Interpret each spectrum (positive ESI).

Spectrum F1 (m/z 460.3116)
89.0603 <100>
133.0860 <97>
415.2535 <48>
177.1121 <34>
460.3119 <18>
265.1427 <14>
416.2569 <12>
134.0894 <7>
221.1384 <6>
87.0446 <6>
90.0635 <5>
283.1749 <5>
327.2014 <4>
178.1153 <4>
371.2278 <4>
[M+NH4]+ of C20H42O10; best candidate, uncertain: PEG-10EO, CCOCCOCCOCCOCCOCCOCCOCCOCCOCCO. Class: Organooxygen compounds. tR 129 s.
Chance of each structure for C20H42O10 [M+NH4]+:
  PEG-10EO, CCOCCOCCOCCOCCOCCOCCOCCOCCOCCO (54%)
  other (46%)
Peaks:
  m/z 460.3119 precursor
  m/z 415.2535 C18H39O10+ (loss of C2H7N)
  m/z 327.2014 C14H31O8+
  m/z 283.1749 C12H27O7+
  m/z 221.1384 C10H21O5+
  m/z 177.1121 C8H17O4+
  m/z 133.0860 C6H13O3+
  m/z 89.0603 C4H9O2+
  m/z 87.0446 C4H7O2+

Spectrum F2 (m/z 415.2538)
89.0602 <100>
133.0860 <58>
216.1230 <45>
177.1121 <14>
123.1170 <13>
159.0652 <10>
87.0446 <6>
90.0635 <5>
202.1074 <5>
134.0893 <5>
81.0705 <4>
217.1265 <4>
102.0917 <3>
Likely Nonaethylene glycol, OCCOCCOCCOCCOCCOCCOCCOCCOCCO (C18H38O10, [M+H]+). Class: Organooxygen compounds. tR 129 s.
Chance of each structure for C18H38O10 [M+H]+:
  Nonaethylene glycol, OCCOCCOCCOCCOCCOCCOCCOCCOCCO (86%)
  other (14%)
Peaks:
  m/z 177.1121 C8H17O4+
  m/z 159.0652 C7H11O4+
  m/z 133.0860 C6H13O3+
  m/z 123.1170 C9H15+
  m/z 89.0602 C4H9O2+
  m/z 87.0446 C4H7O2+

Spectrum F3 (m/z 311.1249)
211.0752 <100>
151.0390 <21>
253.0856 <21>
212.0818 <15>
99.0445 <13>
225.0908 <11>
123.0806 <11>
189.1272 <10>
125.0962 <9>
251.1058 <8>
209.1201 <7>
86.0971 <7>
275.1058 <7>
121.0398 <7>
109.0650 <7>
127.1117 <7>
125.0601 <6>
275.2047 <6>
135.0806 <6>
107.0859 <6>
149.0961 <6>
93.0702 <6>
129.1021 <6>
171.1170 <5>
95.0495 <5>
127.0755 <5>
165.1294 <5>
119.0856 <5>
By mass alone: 171.1170 C13H15+, 135.0806 C9H11O+, 127.1117 C8H15O+, 127.0755 C7H11O2+, 125.0962 C8H13O+, 125.0601 C7H9O2+, 123.0806 C8H11O+, 109.0650 C7H9O+, 107.0859 C8H11+, 99.0445 C5H7O2+, 95.0495 C6H7O+, 93.0702 C7H9+, 86.0971 C5H12N+. Candidate ion formulas, none certain: C17H20NaO4+ (score 0.13, explains 80%). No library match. tR 131 s.

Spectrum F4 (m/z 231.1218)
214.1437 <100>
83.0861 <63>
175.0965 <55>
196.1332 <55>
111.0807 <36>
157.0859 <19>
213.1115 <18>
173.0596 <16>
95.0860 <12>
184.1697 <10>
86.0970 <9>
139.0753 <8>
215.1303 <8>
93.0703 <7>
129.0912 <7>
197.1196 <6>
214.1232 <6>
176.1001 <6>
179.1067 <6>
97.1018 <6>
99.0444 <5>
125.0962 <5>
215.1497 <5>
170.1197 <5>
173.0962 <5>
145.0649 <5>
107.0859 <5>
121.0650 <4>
The ion is C11H19O5+. This scan alone may not settle the call. tR 131 s.
Chance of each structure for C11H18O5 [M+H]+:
  8-(oxiran-2-ylmethoxy)-8-oxooctanoic acid, O=C(O)CCCCCCC(=O)OCC1CO1 (22%)
  O=C1CCCCCCC(=O)OC(CO)CO1 (in silico) (3%)
  other (75%)
Peaks:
  m/z 213.1115 C11H17O4+ (loss of H2O)
  m/z 175.0965 C8H15O4+ (loss of C3H4O)
  m/z 157.0859 C8H13O3+ (loss of C3H6O2)
  m/z 145.0649 C10H9O+ (loss of CH10O4)
  m/z 139.0753 C8H11O2+ (loss of C3H8O3)
  m/z 129.0912 C7H13O2+
  m/z 125.0962 C8H13O+
  m/z 121.0650 C8H9O+
  m/z 111.0807 C7H11O+
  m/z 107.0859 C8H11+
  m/z 99.0444 C5H7O2+
  m/z 97.1018 C7H13+
  m/z 95.0860 C7H11+
  m/z 93.0703 C7H9+
  m/z 83.0861 C6H11+

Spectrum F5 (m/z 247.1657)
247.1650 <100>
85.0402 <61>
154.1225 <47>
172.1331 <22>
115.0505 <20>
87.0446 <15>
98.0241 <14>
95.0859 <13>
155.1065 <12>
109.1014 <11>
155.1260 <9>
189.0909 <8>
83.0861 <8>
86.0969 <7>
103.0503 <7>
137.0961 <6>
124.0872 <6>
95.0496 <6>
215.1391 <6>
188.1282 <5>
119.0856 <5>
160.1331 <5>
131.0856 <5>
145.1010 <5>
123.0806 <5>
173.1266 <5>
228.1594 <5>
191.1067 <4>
Losses from the precursor: C2H5NO2 to 172.1331. By mass alone: 124.0872 C6H10N3+, 123.0806 C8H11O+, 115.0505 C4H7N2O2+, 109.1014 C8H13+, 103.0503 C3H7N2O2+, 95.0859 C7H11+, 95.0496 C6H7O+, 87.0446 C4H7O2+, 86.0969 C5H12N+, 85.0402 C3H5N2O+, 83.0861 C6H11+. Candidate ion formulas, none certain: C11H23N2O4+ (score 0.17, explains 88%). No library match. tR 132 s.

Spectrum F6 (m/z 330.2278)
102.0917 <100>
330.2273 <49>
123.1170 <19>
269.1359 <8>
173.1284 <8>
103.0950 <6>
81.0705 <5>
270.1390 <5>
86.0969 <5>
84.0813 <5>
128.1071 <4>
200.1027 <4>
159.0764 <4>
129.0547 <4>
Ion C17H32NO5+, likely [M+H]+ of C17H31NO5; structure open. Class: Fatty Acyls. tR 133 s.
Chance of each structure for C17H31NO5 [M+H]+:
  CCOC(=O)CCC(=O)OC1CC(C)(C)N(CCO)C(C)(C)C1 (in silico) (20%)
  CCOC(=O)CCC(=O)OC(C)N1C(C)(C)CC(O)CC1(C)C (3%)
  other (77%)
Peaks:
  m/z 330.2273 precursor
  m/z 129.0547 C6H9O3+
  m/z 128.1071 C7H14NO+
  m/z 123.1170 C9H15+
  m/z 102.0917 C5H12NO+
  m/z 86.0969 C5H12N+
  m/z 84.0813 C5H10N+
  m/z 81.0705 C6H9+

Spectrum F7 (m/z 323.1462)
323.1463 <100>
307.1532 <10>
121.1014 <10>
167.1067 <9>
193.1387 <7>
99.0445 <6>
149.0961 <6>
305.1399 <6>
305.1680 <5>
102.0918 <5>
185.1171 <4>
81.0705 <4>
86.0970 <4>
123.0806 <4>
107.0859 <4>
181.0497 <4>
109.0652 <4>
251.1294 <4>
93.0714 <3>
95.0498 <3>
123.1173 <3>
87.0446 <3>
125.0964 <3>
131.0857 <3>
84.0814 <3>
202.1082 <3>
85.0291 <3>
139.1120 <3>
By mass alone: 149.0961 C10H13O+, 139.1120 C9H15O+, 131.0857 C10H11+, 125.0964 C8H13O+, 123.1173 C9H15+, 123.0806 C8H11O+, 121.1014 C9H13+, 109.0652 C7H9O+, 107.0859 C8H11+, 102.0918 C5H12NO+, 99.0445 C5H7O2+, 95.0498 C6H7O+, 87.0446 C4H7O2+, 86.0970 C5H12N+, 85.0291 C4H5O2+, 84.0814 C5H10N+, 81.0705 C6H9+. No confident formula. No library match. tR 133 s.

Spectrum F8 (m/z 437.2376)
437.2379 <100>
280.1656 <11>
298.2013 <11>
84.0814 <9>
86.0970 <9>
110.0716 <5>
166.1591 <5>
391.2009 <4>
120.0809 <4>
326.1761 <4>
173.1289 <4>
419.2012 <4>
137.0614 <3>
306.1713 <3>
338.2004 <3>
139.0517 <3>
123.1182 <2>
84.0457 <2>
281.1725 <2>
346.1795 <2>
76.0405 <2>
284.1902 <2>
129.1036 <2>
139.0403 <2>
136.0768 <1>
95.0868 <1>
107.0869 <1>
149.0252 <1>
By mass alone: 173.1289 C8H17N2O2+, 166.1591 C11H20N+, 120.0809 C8H10N+, 110.0716 C5H8N3+, 86.0970 C5H12N+, 84.0814 C5H10N+. No confident formula. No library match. tR 134 s.

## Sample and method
Listed for the study as a whole: Homo sapiens, environmental samples
Mass spectrometer: Orbitrap (Q-Exactive)
Study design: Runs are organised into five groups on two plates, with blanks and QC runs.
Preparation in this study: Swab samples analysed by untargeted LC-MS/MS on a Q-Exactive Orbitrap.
Material: swab
Accession: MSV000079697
